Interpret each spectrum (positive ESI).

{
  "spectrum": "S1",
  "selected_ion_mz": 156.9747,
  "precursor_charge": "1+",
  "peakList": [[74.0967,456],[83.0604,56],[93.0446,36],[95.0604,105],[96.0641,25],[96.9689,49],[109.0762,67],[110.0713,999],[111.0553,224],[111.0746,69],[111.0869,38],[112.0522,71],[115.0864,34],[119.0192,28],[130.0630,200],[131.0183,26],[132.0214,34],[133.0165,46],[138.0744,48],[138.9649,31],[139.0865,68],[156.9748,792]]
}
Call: No confident formula. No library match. Observed at 15 s.

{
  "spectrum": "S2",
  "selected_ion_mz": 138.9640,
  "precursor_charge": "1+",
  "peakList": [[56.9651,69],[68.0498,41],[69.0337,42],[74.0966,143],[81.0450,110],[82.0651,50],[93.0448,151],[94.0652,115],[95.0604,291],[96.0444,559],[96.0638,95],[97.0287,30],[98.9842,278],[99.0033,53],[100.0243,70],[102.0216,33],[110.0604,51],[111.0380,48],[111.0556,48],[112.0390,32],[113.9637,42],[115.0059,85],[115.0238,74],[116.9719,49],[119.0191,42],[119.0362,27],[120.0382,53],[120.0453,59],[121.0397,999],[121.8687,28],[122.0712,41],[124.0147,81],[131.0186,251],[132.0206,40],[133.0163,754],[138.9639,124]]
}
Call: No confident formula. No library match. Observed at 18 s.

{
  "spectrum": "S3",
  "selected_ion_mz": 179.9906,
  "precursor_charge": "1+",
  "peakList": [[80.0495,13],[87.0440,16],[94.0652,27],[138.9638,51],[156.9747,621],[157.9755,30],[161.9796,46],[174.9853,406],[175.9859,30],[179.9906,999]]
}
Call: Reads as inorganic or metal-containing ion. (p = 0.80). Observed at 17 s.

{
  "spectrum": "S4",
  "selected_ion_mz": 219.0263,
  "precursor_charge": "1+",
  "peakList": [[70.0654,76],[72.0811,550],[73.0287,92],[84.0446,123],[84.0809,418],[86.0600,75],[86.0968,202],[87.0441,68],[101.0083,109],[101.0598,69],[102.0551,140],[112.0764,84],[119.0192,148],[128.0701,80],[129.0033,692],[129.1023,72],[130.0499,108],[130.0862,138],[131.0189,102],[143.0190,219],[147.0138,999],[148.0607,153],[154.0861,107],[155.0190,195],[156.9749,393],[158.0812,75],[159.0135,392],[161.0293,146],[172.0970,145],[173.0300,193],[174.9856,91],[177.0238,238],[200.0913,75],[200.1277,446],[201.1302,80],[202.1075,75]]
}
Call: Small ions: 130.0499 C5H8NO3+, 102.0551 C4H8NO2+, 86.0600 C4H8NO+, 84.0446 C4H6NO+, 73.0287 C3H5O2+, 70.0654 C4H8N+. No confident formula. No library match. Observed at 17 s.

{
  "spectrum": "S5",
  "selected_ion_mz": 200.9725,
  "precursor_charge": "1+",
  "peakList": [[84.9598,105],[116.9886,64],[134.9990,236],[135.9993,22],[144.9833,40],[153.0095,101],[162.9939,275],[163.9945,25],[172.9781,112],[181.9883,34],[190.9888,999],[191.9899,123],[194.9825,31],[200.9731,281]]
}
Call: Reads as calcium adduct ion (CaC8H3NO3+). (p = 0.93). Observed at 14 s.

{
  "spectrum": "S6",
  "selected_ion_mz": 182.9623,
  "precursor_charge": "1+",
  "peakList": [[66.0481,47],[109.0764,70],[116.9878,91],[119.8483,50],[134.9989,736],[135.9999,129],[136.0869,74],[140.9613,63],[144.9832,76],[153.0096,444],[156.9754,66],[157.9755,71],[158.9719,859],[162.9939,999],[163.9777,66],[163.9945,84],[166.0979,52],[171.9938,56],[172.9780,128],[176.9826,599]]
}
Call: No confident formula. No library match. Observed at 15 s.

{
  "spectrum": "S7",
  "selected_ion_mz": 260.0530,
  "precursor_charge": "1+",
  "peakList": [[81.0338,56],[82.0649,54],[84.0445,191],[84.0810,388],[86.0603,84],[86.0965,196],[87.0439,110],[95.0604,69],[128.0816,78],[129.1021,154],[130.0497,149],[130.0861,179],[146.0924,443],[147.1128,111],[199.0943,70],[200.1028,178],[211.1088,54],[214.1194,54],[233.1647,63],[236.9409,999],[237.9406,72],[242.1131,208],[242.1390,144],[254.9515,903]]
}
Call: Tentative composition C8H15KNO6+. Another ion of the same compound would help confirm this. Observed at 19 s.

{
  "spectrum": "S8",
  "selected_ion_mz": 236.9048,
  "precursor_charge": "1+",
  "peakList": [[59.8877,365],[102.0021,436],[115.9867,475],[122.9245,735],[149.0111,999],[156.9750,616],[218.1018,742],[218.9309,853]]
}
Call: Reads as inorganic or metal-containing ion. (p = 0.65). Observed at 16 s.

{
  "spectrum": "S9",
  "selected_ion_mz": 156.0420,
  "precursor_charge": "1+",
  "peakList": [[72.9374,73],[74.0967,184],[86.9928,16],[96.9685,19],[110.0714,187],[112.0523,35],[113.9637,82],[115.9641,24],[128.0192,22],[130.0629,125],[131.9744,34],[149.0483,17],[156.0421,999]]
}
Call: Reads as inorganic or metal-containing ion. This scan alone may not settle the call. (p = 0.78). Observed at 14 s.

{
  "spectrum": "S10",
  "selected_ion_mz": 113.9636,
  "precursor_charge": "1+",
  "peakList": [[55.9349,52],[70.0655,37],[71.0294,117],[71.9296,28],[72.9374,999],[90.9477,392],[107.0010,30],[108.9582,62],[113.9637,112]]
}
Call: Reads as iron adduct ion (FeC2H4NO+). (p = 0.97). Observed at 14 s.

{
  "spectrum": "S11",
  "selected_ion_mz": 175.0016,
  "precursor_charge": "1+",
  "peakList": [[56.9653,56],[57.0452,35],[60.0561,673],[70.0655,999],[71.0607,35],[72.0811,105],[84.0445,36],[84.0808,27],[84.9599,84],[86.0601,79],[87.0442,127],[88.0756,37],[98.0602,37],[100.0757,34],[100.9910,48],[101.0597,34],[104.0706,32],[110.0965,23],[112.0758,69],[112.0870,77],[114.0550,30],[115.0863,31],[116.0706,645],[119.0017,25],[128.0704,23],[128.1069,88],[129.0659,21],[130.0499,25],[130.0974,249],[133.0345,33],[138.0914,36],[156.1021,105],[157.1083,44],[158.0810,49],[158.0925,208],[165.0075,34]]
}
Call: No confident formula. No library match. Observed at 18 s.

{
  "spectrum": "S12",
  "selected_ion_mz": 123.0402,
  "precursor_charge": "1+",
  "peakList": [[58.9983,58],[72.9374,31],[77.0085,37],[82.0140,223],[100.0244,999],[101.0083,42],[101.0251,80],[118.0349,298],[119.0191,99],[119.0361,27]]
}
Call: Reads as magnesium adduct ion (MgC4H7N2O+). (p = 0.89). Observed at 15 s.

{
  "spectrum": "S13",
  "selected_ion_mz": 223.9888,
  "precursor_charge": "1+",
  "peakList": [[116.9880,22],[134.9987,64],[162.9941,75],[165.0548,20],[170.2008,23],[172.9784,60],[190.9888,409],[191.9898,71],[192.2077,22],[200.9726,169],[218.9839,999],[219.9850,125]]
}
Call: Reads as metal adduct ion. (p = 0.58). Observed at 15 s.

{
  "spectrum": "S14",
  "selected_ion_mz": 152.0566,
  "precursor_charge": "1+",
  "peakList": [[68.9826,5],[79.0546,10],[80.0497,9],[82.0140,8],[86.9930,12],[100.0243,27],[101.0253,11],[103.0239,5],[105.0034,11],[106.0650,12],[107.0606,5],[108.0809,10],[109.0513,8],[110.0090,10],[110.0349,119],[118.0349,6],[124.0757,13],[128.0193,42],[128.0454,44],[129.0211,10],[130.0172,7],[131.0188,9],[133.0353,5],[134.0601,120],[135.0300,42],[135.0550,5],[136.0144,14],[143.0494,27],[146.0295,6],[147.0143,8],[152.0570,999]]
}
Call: Composition C5H6N5O+; not identified further. Observed at 18 s.

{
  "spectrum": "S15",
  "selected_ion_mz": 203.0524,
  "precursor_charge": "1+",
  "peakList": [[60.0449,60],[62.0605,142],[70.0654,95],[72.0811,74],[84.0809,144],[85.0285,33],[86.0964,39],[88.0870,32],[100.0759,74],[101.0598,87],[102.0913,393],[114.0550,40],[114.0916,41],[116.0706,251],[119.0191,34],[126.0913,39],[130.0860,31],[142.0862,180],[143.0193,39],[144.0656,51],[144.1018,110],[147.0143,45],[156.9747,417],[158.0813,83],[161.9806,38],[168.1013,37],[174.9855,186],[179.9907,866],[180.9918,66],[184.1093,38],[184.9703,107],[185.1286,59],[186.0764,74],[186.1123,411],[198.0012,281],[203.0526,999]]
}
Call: Small ions: 101.0598 C5H9O2+, 60.0449 C2H6NO+. No confident formula. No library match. Observed at 17 s.

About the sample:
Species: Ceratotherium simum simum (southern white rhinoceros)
Instrument: Q Exactive
Study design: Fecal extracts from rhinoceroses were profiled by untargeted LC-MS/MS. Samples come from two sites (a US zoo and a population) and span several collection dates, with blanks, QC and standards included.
Health: healthy
Extract: methanol-water (1:1)
Material: feces
Setting: zoo
Latitude and longitude as deposited: 32.88 N, 117.23 W
Method: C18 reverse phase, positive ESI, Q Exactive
Sex: female
Study: SD Zoo - Rhino fecal samples 2019
Tags: Rhino, fecal
